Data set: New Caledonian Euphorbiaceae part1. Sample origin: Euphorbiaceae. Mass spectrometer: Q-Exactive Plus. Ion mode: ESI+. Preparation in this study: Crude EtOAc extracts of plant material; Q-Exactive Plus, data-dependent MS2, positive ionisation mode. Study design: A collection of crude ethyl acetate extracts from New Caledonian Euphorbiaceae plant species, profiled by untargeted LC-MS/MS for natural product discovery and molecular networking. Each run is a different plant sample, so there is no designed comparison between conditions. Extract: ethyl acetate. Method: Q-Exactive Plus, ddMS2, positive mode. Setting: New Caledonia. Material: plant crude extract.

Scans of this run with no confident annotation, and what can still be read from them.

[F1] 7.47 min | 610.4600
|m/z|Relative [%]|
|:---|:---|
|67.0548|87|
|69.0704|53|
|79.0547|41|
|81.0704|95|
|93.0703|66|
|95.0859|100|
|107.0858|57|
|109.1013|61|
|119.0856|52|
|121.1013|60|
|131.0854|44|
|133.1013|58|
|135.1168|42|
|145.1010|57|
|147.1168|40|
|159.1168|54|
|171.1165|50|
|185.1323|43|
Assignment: Fragments with one fitting formula: 171.1165 C13H15+, 159.1168 C12H15+, 147.1168 C11H15+, 145.1010 C11H13+, 135.1168 C10H15+, 133.1013 C10H13+, 131.0854 C10H11+, 119.0856 C9H11+, 109.1013 C8H13+, 107.0858 C8H11+, 95.0859 C7H11+, 93.0703 C7H9+, 81.0704 C6H9+, 79.0547 C6H7+, 69.0704 C5H9+, 67.0548 C5H7+. No formula scored well. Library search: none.

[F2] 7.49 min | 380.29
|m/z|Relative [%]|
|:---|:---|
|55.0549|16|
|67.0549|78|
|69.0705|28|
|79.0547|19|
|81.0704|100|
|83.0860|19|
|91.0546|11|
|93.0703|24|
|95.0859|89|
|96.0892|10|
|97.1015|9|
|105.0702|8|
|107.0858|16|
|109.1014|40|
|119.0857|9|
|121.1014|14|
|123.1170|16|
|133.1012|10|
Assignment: Fragments with one fitting formula: 133.1012 C10H13+, 123.1170 C9H15+, 119.0857 C9H11+, 109.1014 C8H13+, 107.0858 C8H11+, 105.0702 C8H9+, 97.1015 C7H13+, 95.0859 C7H11+, 93.0703 C7H9+, 91.0546 C7H7+, 83.0860 C6H11+, 81.0704 C6H9+, 79.0547 C6H7+, 69.0705 C5H9+, 67.0549 C5H7+. No formula scored well. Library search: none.

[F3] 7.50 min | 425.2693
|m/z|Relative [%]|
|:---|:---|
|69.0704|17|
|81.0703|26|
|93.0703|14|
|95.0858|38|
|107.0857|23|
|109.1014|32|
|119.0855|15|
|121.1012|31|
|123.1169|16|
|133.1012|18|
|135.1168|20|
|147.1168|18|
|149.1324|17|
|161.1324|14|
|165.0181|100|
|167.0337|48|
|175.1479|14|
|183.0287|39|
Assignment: Fragments with one fitting formula: 161.1324 C12H17+, 149.1324 C11H17+, 147.1168 C11H15+, 135.1168 C10H15+, 133.1012 C10H13+, 123.1169 C9H15+, 119.0855 C9H11+, 109.1014 C8H13+, 107.0857 C8H11+, 95.0858 C7H11+, 93.0703 C7H9+, 81.0703 C6H9+, 69.0704 C5H9+. No formula scored well. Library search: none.

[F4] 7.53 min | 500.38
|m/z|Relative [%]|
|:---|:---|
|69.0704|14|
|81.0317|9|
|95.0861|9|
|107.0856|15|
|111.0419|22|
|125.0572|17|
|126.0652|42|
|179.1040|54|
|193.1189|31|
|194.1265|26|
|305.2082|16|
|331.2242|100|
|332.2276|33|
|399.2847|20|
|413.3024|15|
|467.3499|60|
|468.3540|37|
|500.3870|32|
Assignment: Likely formula C30H52O4 ([M+Na]+, ion C30H52NaO4+). The selected precursor is its M+1 isotope peak.

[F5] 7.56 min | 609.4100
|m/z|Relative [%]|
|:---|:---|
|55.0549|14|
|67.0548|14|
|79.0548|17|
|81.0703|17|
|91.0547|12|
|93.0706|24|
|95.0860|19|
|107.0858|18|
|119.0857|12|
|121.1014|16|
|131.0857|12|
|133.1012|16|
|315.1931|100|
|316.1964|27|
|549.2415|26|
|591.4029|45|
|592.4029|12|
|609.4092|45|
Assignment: Fragments with one fitting formula: 133.1012 C10H13+, 131.0857 C10H11+, 119.0857 C9H11+, 107.0858 C8H11+, 95.0860 C7H11+, 93.0706 C7H9+, 91.0547 C7H7+, 81.0703 C6H9+, 79.0548 C6H7+, 67.0548 C5H7+. No formula scored well. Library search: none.

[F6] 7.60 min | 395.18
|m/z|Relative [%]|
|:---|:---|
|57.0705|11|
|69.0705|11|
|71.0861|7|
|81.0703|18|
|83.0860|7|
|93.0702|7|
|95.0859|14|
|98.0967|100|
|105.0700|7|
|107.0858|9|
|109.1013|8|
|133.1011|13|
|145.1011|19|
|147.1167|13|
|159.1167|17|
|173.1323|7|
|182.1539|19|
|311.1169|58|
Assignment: Fragments with one fitting formula: 173.1323 C13H17+, 159.1167 C12H15+, 147.1167 C11H15+, 145.1011 C11H13+, 133.1011 C10H13+, 109.1013 C8H13+, 107.0858 C8H11+, 105.0700 C8H9+, 98.0967 C6H12N+, 95.0859 C7H11+, 93.0702 C7H9+, 83.0860 C6H11+, 81.0703 C6H9+, 71.0861 C5H11+, 69.0705 C5H9+. No formula scored well. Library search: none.

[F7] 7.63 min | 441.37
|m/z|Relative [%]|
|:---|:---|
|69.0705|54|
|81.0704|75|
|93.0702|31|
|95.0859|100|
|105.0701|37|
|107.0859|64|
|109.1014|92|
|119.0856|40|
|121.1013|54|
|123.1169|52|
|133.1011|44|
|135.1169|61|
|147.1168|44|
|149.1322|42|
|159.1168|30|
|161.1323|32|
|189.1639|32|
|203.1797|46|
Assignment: Fragments with one fitting formula: 161.1323 C12H17+, 159.1168 C12H15+, 149.1322 C11H17+, 147.1168 C11H15+, 135.1169 C10H15+, 133.1011 C10H13+, 123.1169 C9H15+, 119.0856 C9H11+, 109.1014 C8H13+, 107.0859 C8H11+, 105.0701 C8H9+, 95.0859 C7H11+, 93.0702 C7H9+, 81.0704 C6H9+, 69.0705 C5H9+. No formula scored well. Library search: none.

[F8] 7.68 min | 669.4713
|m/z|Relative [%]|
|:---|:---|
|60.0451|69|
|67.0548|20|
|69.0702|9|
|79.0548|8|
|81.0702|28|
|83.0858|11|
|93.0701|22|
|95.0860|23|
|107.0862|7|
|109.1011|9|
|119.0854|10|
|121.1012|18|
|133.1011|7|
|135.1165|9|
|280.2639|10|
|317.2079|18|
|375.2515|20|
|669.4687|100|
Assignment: Fragments with one fitting formula: 133.1011 C10H13+, 119.0854 C9H11+, 109.1011 C8H13+, 107.0862 C8H11+, 95.0860 C7H11+, 93.0701 C7H9+, 83.0858 C6H11+, 81.0702 C6H9+, 79.0548 C6H7+, 69.0702 C5H9+, 67.0548 C5H7+. No formula scored well. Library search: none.
